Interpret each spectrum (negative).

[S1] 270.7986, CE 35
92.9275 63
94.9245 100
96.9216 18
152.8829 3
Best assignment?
Reads as inorganic or metal-containing ion. (p = 0.80). Observed at 71 s.

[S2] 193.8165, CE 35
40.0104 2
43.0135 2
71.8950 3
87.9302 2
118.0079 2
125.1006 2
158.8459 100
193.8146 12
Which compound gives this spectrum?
Reads as inorganic or metal-containing ion. (p = 0.65). Observed at 72 s.

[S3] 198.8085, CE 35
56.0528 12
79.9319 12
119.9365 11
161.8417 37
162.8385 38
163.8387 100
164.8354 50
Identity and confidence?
Reads as inorganic or metal-containing ion. (p = 0.80) The spectrum may be mixed. Observed at 72 s.

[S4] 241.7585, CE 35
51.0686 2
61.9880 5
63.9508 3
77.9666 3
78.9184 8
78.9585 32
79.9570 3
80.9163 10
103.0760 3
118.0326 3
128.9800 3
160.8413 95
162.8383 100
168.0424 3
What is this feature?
Reads as inorganic or metal-containing ion. (p = 0.80). Observed at 72 s.

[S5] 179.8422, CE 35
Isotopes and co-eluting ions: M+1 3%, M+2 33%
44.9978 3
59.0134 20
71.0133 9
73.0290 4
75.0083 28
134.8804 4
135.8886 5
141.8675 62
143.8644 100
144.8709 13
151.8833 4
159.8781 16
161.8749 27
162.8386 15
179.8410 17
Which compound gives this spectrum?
Reads as inorganic or metal-containing ion. (p = 0.80). Observed at 72 s.

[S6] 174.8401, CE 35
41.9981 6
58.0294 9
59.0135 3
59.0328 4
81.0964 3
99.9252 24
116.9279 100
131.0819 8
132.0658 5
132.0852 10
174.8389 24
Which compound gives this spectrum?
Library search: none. No confident formula. Observed at 72 s.

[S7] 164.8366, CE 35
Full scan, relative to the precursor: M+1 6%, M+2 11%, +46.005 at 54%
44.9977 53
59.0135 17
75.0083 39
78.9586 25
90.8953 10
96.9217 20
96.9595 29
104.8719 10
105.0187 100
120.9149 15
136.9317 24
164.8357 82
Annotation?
Reads as inorganic or metal-containing ion. This scan alone may not settle the call. (p = 0.77). Observed at 73 s.

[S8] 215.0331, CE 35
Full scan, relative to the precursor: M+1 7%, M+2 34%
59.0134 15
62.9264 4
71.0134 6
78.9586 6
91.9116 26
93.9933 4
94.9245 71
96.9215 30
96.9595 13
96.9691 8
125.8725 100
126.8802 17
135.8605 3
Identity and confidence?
Reads as inorganic or metal-containing ion. (p = 0.80). Observed at 73 s.

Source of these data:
Source: Homo sapiens
Instrument: Thermo Orbitrap Fusion Lumos Tribrid
Study design: Bone marrow serum from leukemia patients 28 days after CD19 CAR T cell therapy was profiled by untargeted metabolomics. The design compares long-term with short-term responders to find immunometabolic determinants of lasting response.
Treatment: CD19 CAR T cell therapy
Clinical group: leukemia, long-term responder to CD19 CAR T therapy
Time: day 28 after CAR T infusion
Method: reversed-phase negative
Material: bone marrow serum
Project: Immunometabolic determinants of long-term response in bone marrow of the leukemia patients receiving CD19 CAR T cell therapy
